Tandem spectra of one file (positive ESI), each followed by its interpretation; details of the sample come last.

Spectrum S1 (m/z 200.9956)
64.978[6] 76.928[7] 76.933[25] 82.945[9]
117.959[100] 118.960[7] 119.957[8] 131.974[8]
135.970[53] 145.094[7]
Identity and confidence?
Likely inorganic or metal-containing ion. (p = 0.80). tR 8.2 min.

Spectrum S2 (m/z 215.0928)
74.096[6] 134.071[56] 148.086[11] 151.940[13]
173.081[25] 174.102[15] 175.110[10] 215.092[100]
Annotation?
Mass differences fit C2H2O to 173.081. Peaks explained: 173.081 C9H9N4+, 148.086 C8H10N3+, 134.071 C7H8N3+. Best ion formula, uncertain: C11H11N4O+. (p = 0.51). tR 11.7 min.
Possible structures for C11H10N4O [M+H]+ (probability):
  0.31 2-(1H-benzimidazol-2-yl)-5-methyl-1H-pyrazol-3-one, Cc1cc(=O)n(-c2nc3ccccc3[nH]2)[nH]1
  0.69 not listed

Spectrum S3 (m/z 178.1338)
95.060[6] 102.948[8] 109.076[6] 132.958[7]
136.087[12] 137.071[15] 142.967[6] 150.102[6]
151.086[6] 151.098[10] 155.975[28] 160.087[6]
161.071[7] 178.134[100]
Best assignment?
Mass differences fit C2H4 to 150.102, C3H6 to 136.087. Best ion formula, uncertain: C10H16N3+. Another ion of the same compound would help confirm this. tR 11.7 min.

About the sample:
Mass spectrometer: Q Exactive
Method: C18 positive mode Q Exactive
Run type: blank
Study: ONR Primary - Human-Plasma
Keywords: GNPS, metabolomics, sleep, humans
Repository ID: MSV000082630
